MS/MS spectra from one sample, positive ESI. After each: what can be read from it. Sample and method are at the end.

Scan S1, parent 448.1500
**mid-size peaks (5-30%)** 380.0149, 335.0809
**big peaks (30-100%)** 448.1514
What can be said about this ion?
Tentative composition C19H27N3NaO6S+. Another ion of the same compound would help confirm this. RT 4.0 min.

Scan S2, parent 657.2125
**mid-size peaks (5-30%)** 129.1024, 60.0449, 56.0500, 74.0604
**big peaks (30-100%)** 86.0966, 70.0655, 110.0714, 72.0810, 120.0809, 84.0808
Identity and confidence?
Fragments with one fitting formula: 129.1024 C6H13N2O+, 120.0809 C8H10N+, 110.0714 C5H8N3+, 86.0966 C5H12N+, 84.0808 C5H10N+, 74.0604 C3H8NO+, 72.0810 C4H10N+, 70.0655 C4H8N+, 60.0449 C2H6NO+, 56.0500 C3H6N+. Commonly read as 120.0809 (phenylalanine immonium), 110.0714 (histidine immonium), 86.0966 (leucine or isoleucine immonium), though other structures fit. No confident formula. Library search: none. RT 4.5 min.

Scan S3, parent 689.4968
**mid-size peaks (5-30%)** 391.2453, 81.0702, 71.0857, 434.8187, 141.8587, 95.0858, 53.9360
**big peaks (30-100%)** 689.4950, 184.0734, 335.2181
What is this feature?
Fragments with one fitting formula: 95.0858 C7H11+, 81.0702 C6H9+, 71.0857 C5H11+. No confident formula. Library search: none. RT 8.5 min.

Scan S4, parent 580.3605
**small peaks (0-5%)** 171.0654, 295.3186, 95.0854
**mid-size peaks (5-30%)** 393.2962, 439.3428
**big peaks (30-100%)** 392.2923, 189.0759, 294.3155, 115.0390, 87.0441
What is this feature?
Tentative composition C28H55NO9P+. RT 7.1 min.
Peak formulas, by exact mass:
439.3428 C26H47O5+
392.2923 C20H43NO4P+
294.3155 C20H40N+
189.0759 C8H13O5+
171.0654 C8H11O4+
115.0390 C5H7O3+
95.0854 C7H11+
87.0441 C4H7O2+

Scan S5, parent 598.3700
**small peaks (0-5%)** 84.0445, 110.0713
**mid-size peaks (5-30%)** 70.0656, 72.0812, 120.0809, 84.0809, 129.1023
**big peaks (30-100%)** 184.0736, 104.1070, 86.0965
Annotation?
Likely formula C28H56NO10P ([M+H]+, ion C28H57NO10P+). RT 4.2 min.
Peak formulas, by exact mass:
184.0736 C5H15NO4P+
120.0809 C8H10N+
104.1070 C5H14NO+
86.0965 C5H12N+
84.0809 C5H10N+
84.0445 C4H6NO+
72.0812 C4H10N+
70.0656 C4H8N+

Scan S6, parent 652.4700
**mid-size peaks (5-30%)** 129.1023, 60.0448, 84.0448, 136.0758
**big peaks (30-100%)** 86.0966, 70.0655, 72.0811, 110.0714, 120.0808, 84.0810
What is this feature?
Fragments with one fitting formula: 136.0758 C8H10NO+, 129.1023 C6H13N2O+, 120.0808 C8H10N+, 110.0714 C5H8N3+, 86.0966 C5H12N+, 84.0810 C5H10N+, 84.0448 C4H6NO+, 72.0811 C4H10N+, 70.0655 C4H8N+, 60.0448 C2H6NO+. Commonly read as 120.0808 (phenylalanine immonium), 110.0714 (histidine immonium), 84.0810 (lysine or pipecolate immonium), though other structures fit. No confident formula. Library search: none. RT 4.5 min.

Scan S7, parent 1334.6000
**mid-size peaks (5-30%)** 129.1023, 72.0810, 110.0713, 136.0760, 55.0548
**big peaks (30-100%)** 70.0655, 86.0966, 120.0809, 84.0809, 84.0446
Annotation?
Fragments with one fitting formula: 136.0760 C8H10NO+, 129.1023 C6H13N2O+, 120.0809 C8H10N+, 110.0713 C5H8N3+, 86.0966 C5H12N+, 84.0809 C5H10N+, 84.0446 C4H6NO+, 72.0810 C4H10N+, 70.0655 C4H8N+, 55.0548 C4H7+. Commonly read as 136.0760 (tyrosine immonium), 120.0809 (phenylalanine immonium), 110.0713 (histidine immonium), though other structures fit. No confident formula. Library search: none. RT 4.7 min.

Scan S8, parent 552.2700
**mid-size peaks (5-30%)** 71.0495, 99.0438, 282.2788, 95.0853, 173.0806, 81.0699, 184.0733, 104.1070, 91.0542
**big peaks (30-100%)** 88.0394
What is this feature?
Fragments with one fitting formula: 104.1070 C5H14NO+, 99.0438 C5H7O2+, 95.0853 C7H11+, 91.0542 C7H7+, 88.0394 C3H6NO2+, 81.0699 C6H9+, 71.0495 C4H7O+. Tentative formulas, best first: C30H38N3O7+, score 0.45. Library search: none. RT 6.0 min.

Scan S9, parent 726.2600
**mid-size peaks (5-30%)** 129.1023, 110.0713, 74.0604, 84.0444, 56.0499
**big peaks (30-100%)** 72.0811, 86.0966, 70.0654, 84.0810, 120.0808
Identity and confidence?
Fragments with one fitting formula: 129.1023 C6H13N2O+, 120.0808 C8H10N+, 110.0713 C5H8N3+, 86.0966 C5H12N+, 84.0810 C5H10N+, 84.0444 C4H6NO+, 74.0604 C3H8NO+, 72.0811 C4H10N+, 70.0654 C4H8N+, 56.0499 C3H6N+. Commonly read as 120.0808 (phenylalanine immonium), 110.0713 (histidine immonium), 86.0966 (leucine or isoleucine immonium), though other structures fit. No confident formula. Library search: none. RT 4.1 min.

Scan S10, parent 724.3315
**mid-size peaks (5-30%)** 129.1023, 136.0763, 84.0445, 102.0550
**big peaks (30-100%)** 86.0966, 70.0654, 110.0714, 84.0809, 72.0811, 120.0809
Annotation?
Fragments with one fitting formula: 136.0763 C8H10NO+, 129.1023 C6H13N2O+, 120.0809 C8H10N+, 110.0714 C5H8N3+, 102.0550 C4H8NO2+, 86.0966 C5H12N+, 84.0809 C5H10N+, 84.0445 C4H6NO+, 72.0811 C4H10N+, 70.0654 C4H8N+. Commonly read as 136.0763 (tyrosine immonium), 120.0809 (phenylalanine immonium), 110.0714 (histidine immonium), though other structures fit. No confident formula. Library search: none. RT 4.5 min.

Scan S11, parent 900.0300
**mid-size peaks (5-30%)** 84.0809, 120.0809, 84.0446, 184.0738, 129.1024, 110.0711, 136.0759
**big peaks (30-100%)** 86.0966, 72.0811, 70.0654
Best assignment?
Fragments with one fitting formula: 136.0759 C8H10NO+, 129.1024 C6H13N2O+, 120.0809 C8H10N+, 110.0711 C5H8N3+, 86.0966 C5H12N+, 84.0809 C5H10N+, 84.0446 C4H6NO+, 72.0811 C4H10N+, 70.0654 C4H8N+. Commonly read as 120.0809 (phenylalanine immonium), 84.0809 (lysine or pipecolate immonium), 84.0446 (glutamate or glutamine fragment), though other structures fit. No confident formula. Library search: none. RT 5.5 min.

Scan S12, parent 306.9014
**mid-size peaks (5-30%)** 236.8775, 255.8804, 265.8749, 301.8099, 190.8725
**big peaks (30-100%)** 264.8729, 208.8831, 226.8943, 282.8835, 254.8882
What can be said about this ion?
Reads as inorganic or metal-containing ion. RT 12.1 min.

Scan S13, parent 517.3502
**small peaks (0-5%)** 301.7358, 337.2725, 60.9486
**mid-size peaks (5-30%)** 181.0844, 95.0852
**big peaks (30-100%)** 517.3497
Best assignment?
Tentative composition C29H50NaO6+. RT 8.4 min.
Peak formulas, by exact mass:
517.3497 C29H50NaO6+ precursor
337.2725 C19H38NaO3+
181.0844 C8H14NaO3+
95.0852 C7H11+

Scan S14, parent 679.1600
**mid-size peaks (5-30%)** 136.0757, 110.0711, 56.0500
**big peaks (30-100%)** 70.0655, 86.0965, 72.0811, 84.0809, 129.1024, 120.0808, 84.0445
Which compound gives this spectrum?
Fragments with one fitting formula: 136.0757 C8H10NO+, 129.1024 C6H13N2O+, 120.0808 C8H10N+, 110.0711 C5H8N3+, 86.0965 C5H12N+, 84.0809 C5H10N+, 84.0445 C4H6NO+, 72.0811 C4H10N+, 70.0655 C4H8N+, 56.0500 C3H6N+. Commonly read as 136.0757 (tyrosine immonium), 120.0808 (phenylalanine immonium), 110.0711 (histidine immonium), though other structures fit. No confident formula. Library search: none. RT 4.1 min.

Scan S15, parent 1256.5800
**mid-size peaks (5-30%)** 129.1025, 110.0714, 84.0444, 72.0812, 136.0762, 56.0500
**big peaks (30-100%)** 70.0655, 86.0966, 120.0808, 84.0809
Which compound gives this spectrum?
Fragments with one fitting formula: 136.0762 C8H10NO+, 129.1025 C6H13N2O+, 120.0808 C8H10N+, 110.0714 C5H8N3+, 86.0966 C5H12N+, 84.0809 C5H10N+, 84.0444 C4H6NO+, 72.0812 C4H10N+, 70.0655 C4H8N+, 56.0500 C3H6N+. Commonly read as 136.0762 (tyrosine immonium), 120.0808 (phenylalanine immonium), 110.0714 (histidine immonium), though other structures fit. No confident formula. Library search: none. RT 4.6 min.

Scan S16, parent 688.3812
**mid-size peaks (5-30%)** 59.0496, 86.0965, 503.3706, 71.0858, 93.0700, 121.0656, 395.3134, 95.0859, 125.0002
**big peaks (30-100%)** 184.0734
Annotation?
Tentative composition C32H60NNaO11P+. Class: Glycerophospholipids. Another ion of the same compound would help confirm this. RT 7.6 min.
Peak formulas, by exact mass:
503.3706 C29H52NaO5+
395.3134 C22H44NaO4+
121.0656 C8H9O+
95.0859 C7H11+
93.0700 C7H9+
86.0965 C5H12N+
71.0858 C5H11+
59.0496 C3H7O+

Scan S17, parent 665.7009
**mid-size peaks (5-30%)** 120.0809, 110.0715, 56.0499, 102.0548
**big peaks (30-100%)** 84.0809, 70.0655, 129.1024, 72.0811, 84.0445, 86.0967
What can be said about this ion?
Fragments with one fitting formula: 129.1024 C6H13N2O+, 120.0809 C8H10N+, 110.0715 C5H8N3+, 102.0548 C4H8NO2+, 86.0967 C5H12N+, 84.0809 C5H10N+, 84.0445 C4H6NO+, 72.0811 C4H10N+, 70.0655 C4H8N+, 56.0499 C3H6N+. Commonly read as 120.0809 (phenylalanine immonium), 110.0715 (histidine immonium), 86.0967 (leucine or isoleucine immonium), though other structures fit. No confident formula. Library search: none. RT 3.8 min.

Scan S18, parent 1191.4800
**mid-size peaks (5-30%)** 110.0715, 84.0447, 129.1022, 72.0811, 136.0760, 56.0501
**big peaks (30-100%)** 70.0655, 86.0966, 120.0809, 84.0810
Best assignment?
Fragments with one fitting formula: 136.0760 C8H10NO+, 129.1022 C6H13N2O+, 120.0809 C8H10N+, 110.0715 C5H8N3+, 86.0966 C5H12N+, 84.0810 C5H10N+, 84.0447 C4H6NO+, 72.0811 C4H10N+, 70.0655 C4H8N+, 56.0501 C3H6N+. Commonly read as 136.0760 (tyrosine immonium), 120.0809 (phenylalanine immonium), 110.0715 (histidine immonium), though other structures fit. No confident formula. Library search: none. RT 4.7 min.

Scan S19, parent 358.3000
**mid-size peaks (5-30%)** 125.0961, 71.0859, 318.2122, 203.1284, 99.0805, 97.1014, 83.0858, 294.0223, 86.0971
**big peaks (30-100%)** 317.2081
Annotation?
Fragments with one fitting formula: 125.0961 C8H13O+, 99.0805 C6H11O+, 97.1014 C7H13+, 83.0858 C6H11+, 71.0859 C5H11+. No confident formula. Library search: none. RT 6.5 min.

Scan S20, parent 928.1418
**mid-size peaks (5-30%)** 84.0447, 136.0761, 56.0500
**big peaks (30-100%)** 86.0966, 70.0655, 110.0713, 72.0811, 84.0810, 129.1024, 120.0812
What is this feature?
Fragments with one fitting formula: 136.0761 C8H10NO+, 129.1024 C6H13N2O+, 120.0812 C8H10N+, 110.0713 C5H8N3+, 86.0966 C5H12N+, 84.0810 C5H10N+, 84.0447 C4H6NO+, 72.0811 C4H10N+, 70.0655 C4H8N+, 56.0500 C3H6N+. Commonly read as 136.0761 (tyrosine immonium), 120.0812 (phenylalanine immonium), 110.0713 (histidine immonium), though other structures fit. No confident formula. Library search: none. RT 5.0 min.

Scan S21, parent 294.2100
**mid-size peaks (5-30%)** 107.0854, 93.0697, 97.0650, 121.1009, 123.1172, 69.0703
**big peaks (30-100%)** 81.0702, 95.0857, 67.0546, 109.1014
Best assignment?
Fragments with one fitting formula: 93.0697 C7H9+, 81.0702 C6H9+, 69.0703 C5H9+, 67.0546 C5H7+. Tentative formulas, best first: C14H32NO3S+, score 0.23. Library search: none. RT 6.0 min.

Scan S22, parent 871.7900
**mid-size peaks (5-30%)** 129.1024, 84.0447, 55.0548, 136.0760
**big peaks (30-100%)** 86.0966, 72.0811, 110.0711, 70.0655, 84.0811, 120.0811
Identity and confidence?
Fragments with one fitting formula: 136.0760 C8H10NO+, 129.1024 C6H13N2O+, 120.0811 C8H10N+, 110.0711 C5H8N3+, 86.0966 C5H12N+, 84.0811 C5H10N+, 84.0447 C4H6NO+, 72.0811 C4H10N+, 70.0655 C4H8N+, 55.0548 C4H7+. Commonly read as 120.0811 (phenylalanine immonium), 110.0711 (histidine immonium), 84.0811 (lysine or pipecolate immonium), though other structures fit. No confident formula. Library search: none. RT 5.3 min.

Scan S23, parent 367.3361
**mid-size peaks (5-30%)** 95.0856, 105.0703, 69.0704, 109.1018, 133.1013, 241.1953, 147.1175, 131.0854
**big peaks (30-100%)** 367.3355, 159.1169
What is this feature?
Likely formula C27H46O2 ([M+H-2H2O]+, ion C27H43+). Class: Steroids and steroid derivatives. RT 9.2 min.
Structure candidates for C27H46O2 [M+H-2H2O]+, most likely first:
CC(C)CCCC(C)C1CCC2C3CC4OC45CC(O)CCC5(C)C3CCC12C (0.30)
4beta-hydroxy-cholesterol (LMST01010014), CC(C)CCCC(C)C1CCC2C3CC=C4C(O)C(O)CCC4(C)C3CCC12C (0.08)
CC(C)CCCC(C)C1CCC2C3C=CC4(O)CC(O)CCC4(C)C3CCC12C (0.06)
5Alpha-Cholestan-3Beta-Ol-6-One, CC(C)CCCC(C)C1CCC2C3CC(=O)C4CC(O)CCC4(C)C3CCC12C (0.06)
CC(C)CCCC(C)C1CCC2C3CC=C4CC(O)CCC4(C)C3C(O)CC12C (0.05)
none of these (0.45)
Peak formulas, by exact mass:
367.3355 C27H43+ precursor
241.1953 C18H25+
159.1169 C12H15+
147.1175 C11H15+
133.1013 C10H13+
131.0854 C10H11+
109.1018 C8H13+
105.0703 C8H9+
95.0856 C7H11+
69.0704 C5H9+

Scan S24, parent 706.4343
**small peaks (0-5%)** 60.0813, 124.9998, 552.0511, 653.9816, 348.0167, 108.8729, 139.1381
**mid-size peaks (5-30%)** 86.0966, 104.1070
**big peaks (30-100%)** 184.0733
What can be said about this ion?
Fragments with one fitting formula: 104.1070 C5H14NO+, 86.0966 C5H12N+. Tentative formulas, best first: C33H65NNaO13+, score 0.30. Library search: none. RT 6.4 min.

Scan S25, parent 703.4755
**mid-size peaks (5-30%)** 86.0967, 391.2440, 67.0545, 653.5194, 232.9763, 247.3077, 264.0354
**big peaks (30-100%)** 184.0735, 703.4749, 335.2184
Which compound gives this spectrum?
Fragments with one fitting formula: 86.0967 C5H12N+, 67.0545 C5H7+. No confident formula. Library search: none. RT 7.8 min.

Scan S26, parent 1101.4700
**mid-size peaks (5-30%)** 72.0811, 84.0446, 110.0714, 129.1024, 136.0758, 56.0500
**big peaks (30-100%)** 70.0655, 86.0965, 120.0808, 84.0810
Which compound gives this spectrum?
Fragments with one fitting formula: 136.0758 C8H10NO+, 129.1024 C6H13N2O+, 120.0808 C8H10N+, 110.0714 C5H8N3+, 86.0965 C5H12N+, 84.0810 C5H10N+, 84.0446 C4H6NO+, 72.0811 C4H10N+, 70.0655 C4H8N+, 56.0500 C3H6N+. Commonly read as 120.0808 (phenylalanine immonium), 110.0714 (histidine immonium), 86.0965 (leucine or isoleucine immonium), though other structures fit. No confident formula. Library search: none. RT 4.6 min.

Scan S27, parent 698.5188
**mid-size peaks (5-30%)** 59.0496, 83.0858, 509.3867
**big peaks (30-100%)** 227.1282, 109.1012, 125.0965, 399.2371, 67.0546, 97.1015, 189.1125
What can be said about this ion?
Tentative composition C39H72NO9+. RT 9.2 min.
Peak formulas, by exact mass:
399.2371 C21H35O7+
227.1282 C12H19O4+
189.1125 C9H17O4+
125.0965 C8H13O+
109.1012 C8H13+
97.1015 C7H13+
83.0858 C6H11+
67.0546 C5H7+
59.0496 C3H7O+

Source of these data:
Sample origin: Mus musculus
Mass spectrometer: Q Exactive
Preparation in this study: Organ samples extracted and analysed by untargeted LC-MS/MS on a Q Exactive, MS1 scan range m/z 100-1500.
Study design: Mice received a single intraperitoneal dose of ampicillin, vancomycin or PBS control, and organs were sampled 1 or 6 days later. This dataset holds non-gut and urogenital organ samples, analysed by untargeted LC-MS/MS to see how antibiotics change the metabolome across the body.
Run details: material: thymus; sex: female
Data set: ABX 3D Mouse Plates 22-28
Tags: 3DMouse
